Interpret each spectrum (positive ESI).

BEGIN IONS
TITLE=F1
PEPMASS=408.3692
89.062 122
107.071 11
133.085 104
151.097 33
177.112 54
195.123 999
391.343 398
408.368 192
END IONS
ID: Tentatively 2-[2-[2-(2-tetradecoxyethoxy)ethoxy]ethoxy]ethanol, CCCCCCCCCCCCCCOCCOCCOCCOCCO or a related isomer (C22H46O5, [M+NH4]+). Class: Organooxygen compounds. Estimated probability 0.51. Retention time: 155 s.
Fragment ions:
- 408.368 = precursor
- 391.343 = C22H47O5+ (loss of NH3)
- 195.123 = C8H19O5+
Ranked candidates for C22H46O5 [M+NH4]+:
- 2-[2-[2-(2-tetradecoxyethoxy)ethoxy]ethoxy]ethanol, CCCCCCCCCCCCCCOCCOCCOCCOCCO (0.51)
- other (0.49)

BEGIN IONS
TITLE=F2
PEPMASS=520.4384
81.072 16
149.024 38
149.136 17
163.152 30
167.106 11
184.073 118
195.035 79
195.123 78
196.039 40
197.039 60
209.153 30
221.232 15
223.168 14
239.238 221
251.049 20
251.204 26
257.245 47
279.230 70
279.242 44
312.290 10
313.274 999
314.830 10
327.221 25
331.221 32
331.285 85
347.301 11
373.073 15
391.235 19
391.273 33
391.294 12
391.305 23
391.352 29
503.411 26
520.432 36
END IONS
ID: Candidate ion formulas, none certain: C32H58NO4+ (58% of fragment height); C29H62NO4S+ (60% of fragment height). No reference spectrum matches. Retention time: 158 s.

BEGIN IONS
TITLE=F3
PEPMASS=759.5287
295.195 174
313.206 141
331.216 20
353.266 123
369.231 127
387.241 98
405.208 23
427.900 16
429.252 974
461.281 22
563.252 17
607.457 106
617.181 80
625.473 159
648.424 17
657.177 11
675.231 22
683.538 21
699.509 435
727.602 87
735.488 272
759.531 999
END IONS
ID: Losses from the precursor: C2H4O2 to 699.509. Candidate ion formulas, none certain: C40H76N2O9P+ (74% of fragment height). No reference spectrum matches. Retention time: 164 s.

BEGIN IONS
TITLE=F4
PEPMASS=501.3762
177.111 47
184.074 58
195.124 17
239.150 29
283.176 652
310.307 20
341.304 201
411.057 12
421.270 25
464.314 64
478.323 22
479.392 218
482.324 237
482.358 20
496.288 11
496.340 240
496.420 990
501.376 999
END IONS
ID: Tentative composition C26H54NaO7+. Retention time: 151 s.

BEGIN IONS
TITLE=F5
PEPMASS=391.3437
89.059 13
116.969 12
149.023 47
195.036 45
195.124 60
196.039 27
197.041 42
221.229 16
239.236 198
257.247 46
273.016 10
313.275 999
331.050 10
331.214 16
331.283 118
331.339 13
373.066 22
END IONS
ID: Candidate ion formulas, none certain: C22H47O5+ (42% of fragment height). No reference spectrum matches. Retention time: 158 s.

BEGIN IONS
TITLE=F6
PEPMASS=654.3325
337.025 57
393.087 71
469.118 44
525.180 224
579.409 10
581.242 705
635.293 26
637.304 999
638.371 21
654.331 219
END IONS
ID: [M+NH4]+ of C33H50O8P2; best candidate, uncertain: CC(C)(C)c1ccc(OP2(=O)OCC3(CO2)COP(=O)(Oc2ccc(C(C)(C)C)cc2C(C)(C)C)OC3)c(C(C)(C)C)c1. Estimated probability 0.63. Retention time: 156 s.
Fragment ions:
- 654.331 = precursor
- 637.304 = C33H51O8P2+ (loss of NH3)
- 581.242 = C29H43O8P2+ (loss of C4H11N)
- 525.180 = C25H35O8P2+ (loss of C8H19N)
- 469.118 = C21H27O8P2+ (loss of C12H27N)
- 393.087 = C15H23O8P2+
- 337.025 = C11H15O8P2+
Ranked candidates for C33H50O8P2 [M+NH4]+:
- CC(C)(C)c1ccc(OP2(=O)OCC3(CO2)COP(=O)(Oc2ccc(C(C)(C)C)cc2C(C)(C)C)OC3)c(C(C)(C)C)c1 (0.63)
- other (0.37)

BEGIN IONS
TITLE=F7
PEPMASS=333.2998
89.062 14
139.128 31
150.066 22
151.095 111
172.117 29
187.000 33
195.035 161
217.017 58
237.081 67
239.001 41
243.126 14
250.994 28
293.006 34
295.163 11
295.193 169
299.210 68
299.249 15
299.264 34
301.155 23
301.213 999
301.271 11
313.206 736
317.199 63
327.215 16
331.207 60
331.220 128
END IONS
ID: Tentative composition C19H41O4+. The call may need more than this one scan. Some main peaks are unassigned, so the spectrum may be mixed. Retention time: 136 s.

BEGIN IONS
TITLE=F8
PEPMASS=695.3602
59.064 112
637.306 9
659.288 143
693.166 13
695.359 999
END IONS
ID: Tentative composition C35H57N2O8P2+. Another ion of the same compound would help confirm this. Retention time: 157 s.

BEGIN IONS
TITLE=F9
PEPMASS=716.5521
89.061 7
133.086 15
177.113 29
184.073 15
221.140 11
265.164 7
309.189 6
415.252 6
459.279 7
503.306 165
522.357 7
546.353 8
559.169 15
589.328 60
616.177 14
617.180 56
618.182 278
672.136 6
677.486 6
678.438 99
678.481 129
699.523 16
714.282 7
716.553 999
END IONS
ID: Tentative composition C36H78NO12+. The call may need more than this one scan. Retention time: 134 s.

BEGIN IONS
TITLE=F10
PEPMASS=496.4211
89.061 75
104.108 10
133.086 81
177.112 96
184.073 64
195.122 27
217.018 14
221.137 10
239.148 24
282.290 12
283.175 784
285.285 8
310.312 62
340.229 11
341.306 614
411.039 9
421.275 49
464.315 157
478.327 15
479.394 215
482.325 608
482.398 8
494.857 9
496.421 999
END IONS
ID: Tentative composition C26H58NO7+. Another ion of the same compound would help confirm this. Retention time: 151 s.

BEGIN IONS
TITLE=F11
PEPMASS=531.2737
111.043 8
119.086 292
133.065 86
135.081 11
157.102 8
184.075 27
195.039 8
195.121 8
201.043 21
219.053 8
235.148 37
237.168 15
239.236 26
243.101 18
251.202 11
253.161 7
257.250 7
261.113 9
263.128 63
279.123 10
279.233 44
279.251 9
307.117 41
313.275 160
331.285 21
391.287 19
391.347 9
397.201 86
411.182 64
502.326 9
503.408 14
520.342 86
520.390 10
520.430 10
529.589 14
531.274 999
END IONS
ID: Small ions: 119.086 C9H11+. Candidate ion formulas, none certain: C25H43N2O8S+ (84% of fragment height). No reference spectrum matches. Retention time: 158 s.

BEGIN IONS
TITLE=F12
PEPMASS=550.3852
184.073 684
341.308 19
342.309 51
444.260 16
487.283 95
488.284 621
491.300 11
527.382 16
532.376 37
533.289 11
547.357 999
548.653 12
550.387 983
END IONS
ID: Tentative composition C28H57NO7P+. This scan alone may not settle the call. Retention time: 141 s.

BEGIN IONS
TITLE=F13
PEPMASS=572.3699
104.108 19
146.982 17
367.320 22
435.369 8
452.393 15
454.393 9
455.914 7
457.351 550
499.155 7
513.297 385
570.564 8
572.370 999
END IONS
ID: Ion formula C28H56NNaO7P+; adduct and structure open. Retention time: 154 s.

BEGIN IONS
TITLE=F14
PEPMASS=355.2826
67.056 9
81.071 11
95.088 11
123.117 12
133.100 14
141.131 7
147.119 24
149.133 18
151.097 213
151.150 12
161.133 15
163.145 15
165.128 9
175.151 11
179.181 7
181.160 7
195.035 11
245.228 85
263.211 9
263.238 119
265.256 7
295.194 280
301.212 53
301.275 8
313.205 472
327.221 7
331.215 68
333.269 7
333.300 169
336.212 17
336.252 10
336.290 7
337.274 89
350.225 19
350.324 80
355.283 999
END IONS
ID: Tentative composition C19H40NaO4+. Retention time: 136 s.

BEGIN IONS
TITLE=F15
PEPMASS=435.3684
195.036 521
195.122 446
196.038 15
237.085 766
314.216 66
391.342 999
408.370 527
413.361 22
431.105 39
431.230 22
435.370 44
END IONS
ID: Ion formula C24H51O6+; adduct and structure open. Another ion of the same compound would help confirm this. Some main peaks are unassigned, so the spectrum may be mixed. Retention time: 155 s.

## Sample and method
Sample origin: Mus musculus
Sample metadata: material: plasma; method: QTOF positive mode; treatment: western diet (maternal); time: 10.3 months of age
Dataset: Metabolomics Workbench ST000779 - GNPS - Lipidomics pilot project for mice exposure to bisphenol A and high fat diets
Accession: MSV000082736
